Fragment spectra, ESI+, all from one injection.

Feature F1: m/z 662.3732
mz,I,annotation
101.0598,1,C5H9O2+
109.0647,1,C7H9O+
111.0804,1,C7H11O+
115.0753,1,C6H11O2+
123.0415,1,C5H8NaO2+
123.0804,1,C8H11O+
169.0857,1,C9H13O3+
197.0780,1,C8H14NaO4+
336.1032,1,
362.9975,1,
392.4764,1,
463.2899,1,
478.1796,1,C20H29N3NaO9+
547.3083,1,C26H44N4NaO7+
547.3483,1,
573.3276,1,
574.3234,1,
591.3362,13,
592.3406,2,
618.3446,3,C29H49N5NaO8+ loss of C2H4O
619.3487,1,
644.3636,2,C31H51N5NaO8+ loss of H2O
662.3737,100,precursor
Assignment: Likely formula C31H53N5O9 ([M+Na]+, ion C31H53N5NaO9+). RT = 393 s

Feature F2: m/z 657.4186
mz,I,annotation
173.1285,29,C8H17N2O2+
187.1441,7,C9H19N2O2+
201.1233,31,
215.1390,4,C10H19N2O3+
217.1184,100,C9H17N2O4+
224.1645,4,C13H22NO2+
307.2016,21,C17H27N2O3+
316.1868,23,C14H26N3O5+
325.2123,8,
330.2027,4,C15H28N3O5+
378.2752,14,C21H36N3O3+
406.2703,9,C22H36N3O4+
417.2345,27,C18H33N4O7+
431.2496,4,C19H35N4O7+
Assignment: Likely formula C31H53N5O9 ([M+NH4]+, ion C31H57N6O9+). This ion alone may not settle the call. RT = 409 s

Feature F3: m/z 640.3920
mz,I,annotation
167.0815,6,C8H11N2O2+
172.0970,4,C8H14NO3+
173.1284,17,C8H17N2O2+
187.1441,16,C9H19N2O2+
201.1232,12,
210.1490,4,C12H20NO2+
215.1389,7,C10H19N2O3+
217.1183,100,C9H17N2O4+
218.1218,5,
224.1645,6,C13H22NO2+
231.1340,9,C10H19N2O4+
271.1651,7,C13H23N2O4+
285.1807,8,C14H25N2O4+
293.1858,20,C16H25N2O3+
307.2015,22,C17H27N2O3+
311.1963,7,C16H27N2O4+
316.1866,13,C14H26N3O5+
325.2119,7,C17H29N2O4+
330.2024,9,C15H28N3O5+
378.2751,17,C21H36N3O3+
406.2705,7,C22H36N3O4+
Assignment: Likely formula C31H53N5O9 ([M+H]+, ion C31H54N5O9+). This ion alone may not settle the call. RT = 390 s

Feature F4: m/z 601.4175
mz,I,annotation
101.0598,4,C5H9O2+
143.1181,6,C7H15N2O+
167.0815,5,C8H11N2O2+
169.1335,6,C9H17N2O+
187.1440,48,C9H19N2O2+
215.1391,23,C10H19N2O3+
231.1705,5,C11H23N2O3+
252.1957,8,C15H26NO2+
270.2066,7,C15H28NO3+
309.2176,7,C17H29N2O3+
321.2174,4,C18H29N2O3+
335.2328,100,C19H31N2O3+
336.2367,11,
353.2435,73,C19H33N2O4+
354.2469,9,
420.3221,33,C24H42N3O3+
448.3173,5,
466.3275,8,C25H44N3O5+
Assignment: Likely formula C30H56N4O8 ([M+H]+, ion C30H57N4O8+). RT = 400 s

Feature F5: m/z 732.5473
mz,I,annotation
115.0754,16,C6H11O2+
117.0910,100,C6H13O2+
118.0943,4,
175.1329,45,C9H19O3+
233.1744,9,C12H25O4+
591.5354,15,
592.5358,6,
Assignment: Likely PPG (12), CC(O)COC(C)COC(C)COC(C)COC(C)COC(C)COC(C)COC(C)COC(C)COC(C)COC(C)COC(C)CO (C36H74O13, [M+NH4]+). RT = 406 s.
Structure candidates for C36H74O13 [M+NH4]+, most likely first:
  0.86 PPG (12), CC(O)COC(C)COC(C)COC(C)COC(C)COC(C)COC(C)COC(C)COC(C)COC(C)COC(C)COC(C)CO
  0.14 not listed

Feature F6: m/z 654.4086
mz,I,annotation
123.0803,4,C8H11O+
167.0816,7,C8H11N2O2+
173.1285,16,C8H17N2O2+
183.1492,5,C10H19N2O+
186.1125,4,C9H16NO3+
187.1441,23,C9H19N2O2+
201.1233,5,
215.1388,7,C10H19N2O3+
217.1184,43,C9H17N2O4+
218.1221,7,
224.1645,10,C13H22NO2+
231.1340,100,C10H19N2O4+
232.1376,6,
285.1807,13,C14H25N2O4+
293.1860,7,C16H25N2O3+
307.2016,31,C17H27N2O3+
312.1912,7,C15H26N3O4+
325.2122,9,C17H29N2O4+
330.2023,18,C15H28N3O5+
344.2175,5,C16H30N3O5+
378.2749,12,C21H36N3O3+
392.2911,6,C22H38N3O3+
406.2708,7,C22H36N3O4+
431.2494,5,C19H35N4O7+
496.2758,7,C23H38N5O7+
Assignment: Likely formula C32H55N5O9 ([M+H]+, ion C32H56N5O9+). RT = 410 s

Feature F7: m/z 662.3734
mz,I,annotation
123.0417,2,C5H8NaO2+
123.0805,1,C8H11O+
463.2896,2,
547.3096,1,C26H44N4NaO7+
547.3476,1,
573.3274,1,
591.3365,19,
592.3412,3,
618.3455,3,C29H49N5NaO8+ loss of C2H4O
644.3621,2,C31H51N5NaO8+ loss of H2O
662.3737,100,precursor
Assignment: Likely formula C31H53N5O9 ([M+Na]+, ion C31H53N5NaO9+). RT = 407 s

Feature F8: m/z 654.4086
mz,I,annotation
111.0803,6,C7H11O+
113.0595,4,C6H9O2+
123.0803,7,C8H11O+
167.0814,6,C8H11N2O2+
169.1335,9,C9H17N2O+
173.1284,10,C8H17N2O2+
186.1122,4,C9H16NO3+
187.1440,29,C9H19N2O2+
197.1280,4,C10H17N2O2+
197.1648,6,C11H21N2O+
201.1231,7,
210.1489,5,C12H20NO2+
215.1389,12,C10H19N2O3+
217.1183,40,C9H17N2O4+
224.1644,6,C13H22NO2+
231.1339,100,C10H19N2O4+
232.1372,6,
285.1808,8,C14H25N2O4+
293.1861,17,C16H25N2O3+
299.1965,5,C15H27N2O4+
307.2015,26,C17H27N2O3+
311.1962,4,C16H27N2O4+
325.2122,8,C17H29N2O4+
330.2028,18,C15H28N3O5+
344.2188,10,C16H30N3O5+
378.2758,12,C21H36N3O3+
392.2891,4,C22H38N3O3+
406.2692,6,C22H36N3O4+
431.2490,5,C19H35N4O7+
Assignment: Likely formula C32H55N5O9 ([M+H]+, ion C32H56N5O9+). RT = 404 s

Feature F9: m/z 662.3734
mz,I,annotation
109.0648,2,C7H9O+
111.0806,1,C7H11O+
113.0596,3,C6H9O2+
115.0753,1,C6H11O2+
123.0415,3,C5H8NaO2+
123.0804,2,C8H11O+
137.0962,1,C9H13O+
139.0757,1,C8H11O2+
169.0861,1,C9H13O3+
197.0782,1,C8H14NaO4+
463.2892,2,
547.3090,1,C26H44N4NaO7+
547.3470,3,
591.3364,20,
592.3380,3,
618.3471,3,
644.3642,1,C31H51N5NaO8+ loss of H2O
662.3737,100,precursor
Assignment: Likely formula C31H53N5O9 ([M+Na]+, ion C31H53N5NaO9+). RT = 412 s

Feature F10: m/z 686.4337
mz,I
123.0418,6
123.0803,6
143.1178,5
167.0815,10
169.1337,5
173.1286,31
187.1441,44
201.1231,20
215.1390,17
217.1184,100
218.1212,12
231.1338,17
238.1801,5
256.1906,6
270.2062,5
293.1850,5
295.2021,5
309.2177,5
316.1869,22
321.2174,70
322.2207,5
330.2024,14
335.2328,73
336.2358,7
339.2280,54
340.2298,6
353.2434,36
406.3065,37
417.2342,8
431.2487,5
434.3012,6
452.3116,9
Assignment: Low-mass fragments fit 173.1286 C8H17N2O2+, 169.1337 C9H17N2O+, 167.0815 C8H11N2O2+, 123.0803 C8H11O+. RT = 392 s

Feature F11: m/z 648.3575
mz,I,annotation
113.0597,1,C6H9O2+
123.0805,2,C8H11O+
449.2738,2,
533.2943,2,C25H42N4NaO7+
533.3323,2,
577.3211,21,
578.3245,4,
586.3198,1,C28H45N5NaO7+ loss of C2H6O2
604.3309,4,C28H47N5NaO8+ loss of C2H4O
630.3470,1,C30H49N5NaO8+ loss of H2O
648.3581,100,precursor
Assignment: Likely formula C30H51N5O9 ([M+Na]+, ion C30H51N5NaO9+). This ion alone may not settle the call. RT = 390 s

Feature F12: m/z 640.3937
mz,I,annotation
123.0804,5,C8H11O+
173.1284,14,C8H17N2O2+
187.1441,61,C9H19N2O2+
201.1234,8,
215.1391,24,C10H19N2O3+
217.1184,100,C9H17N2O4+
218.1218,4,
293.1860,20,C16H25N2O3+
307.2011,9,C17H27N2O3+
311.1974,6,C16H27N2O4+
316.1870,6,C14H26N3O5+
330.2023,23,C15H28N3O5+
378.2752,13,C21H36N3O3+
431.2503,6,C19H35N4O7+
Assignment: Tentative composition C31H54N5O9+. This ion alone may not settle the call. RT = 406 s

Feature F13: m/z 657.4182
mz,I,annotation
117.0910,9,C6H13O2+
173.1286,9,C8H17N2O2+
187.1442,17,C9H19N2O2+
201.1234,9,
215.1393,13,C10H19N2O3+
217.1184,100,C9H17N2O4+
218.1218,6,
231.1340,17,C10H19N2O4+
285.1809,5,
293.1859,23,C16H25N2O3+
307.2017,18,C17H27N2O3+
311.1967,12,
312.1921,4,C15H26N3O4+
316.1870,10,C14H26N3O5+
325.2123,4,
330.2024,17,C15H28N3O5+
378.2756,13,C21H36N3O3+
406.2704,12,C22H36N3O4+
417.2347,10,C18H33N4O7+
431.2498,11,C19H35N4O7+
612.3963,4,C30H54N5O8+ loss of CH3NO
622.3796,5,C31H52N5O8+ loss of H2O + NH3
Assignment: Likely formula C31H53N5O9 ([M+NH4]+, ion C31H57N6O9+). This ion alone may not settle the call. RT = 391 s

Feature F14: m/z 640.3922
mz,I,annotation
155.1178,5,C8H15N2O+
167.0815,6,C8H11N2O2+
173.1285,25,C8H17N2O2+
183.1129,5,C9H15N2O2+
187.1438,4,C9H19N2O2+
201.1233,15,
217.1183,100,C9H17N2O4+
218.1218,5,
224.1645,10,C13H22NO2+
231.1339,4,C10H19N2O4+
271.1651,12,C13H23N2O4+
281.1859,5,C15H25N2O3+
307.2016,44,C17H27N2O3+
308.2048,4,
316.1866,20,C14H26N3O5+
325.2122,14,C17H29N2O4+
378.2752,16,C21H36N3O3+
406.2701,8,C22H36N3O4+
Assignment: Likely formula C31H53N5O9 ([M+H]+, ion C31H54N5O9+). This ion alone may not settle the call. RT = 401 s

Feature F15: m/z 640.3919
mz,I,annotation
173.1285,45,C8H17N2O2+
201.1233,25,
217.1184,100,C9H17N2O4+
218.1220,4,
224.1646,8,C13H22NO2+
307.2016,23,C17H27N2O3+
316.1867,22,C14H26N3O5+
325.2122,7,C17H29N2O4+
378.2752,14,C21H36N3O3+
406.2703,4,C22H36N3O4+
417.2344,11,C18H33N4O7+
Assignment: Likely formula C31H53N5O9 ([M+H]+, ion C31H54N5O9+). This ion alone may not settle the call. RT = 411 s

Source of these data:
Organism or sample type: Streptomyces sp.
Instrument: Q Exactive
Preparation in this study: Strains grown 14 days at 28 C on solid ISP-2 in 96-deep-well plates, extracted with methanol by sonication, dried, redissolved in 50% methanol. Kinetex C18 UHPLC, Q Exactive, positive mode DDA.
Extract: methanol
Medium: ISP-2 agar
Method: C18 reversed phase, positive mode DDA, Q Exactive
Material: culture extract
Time: 14 days
Project: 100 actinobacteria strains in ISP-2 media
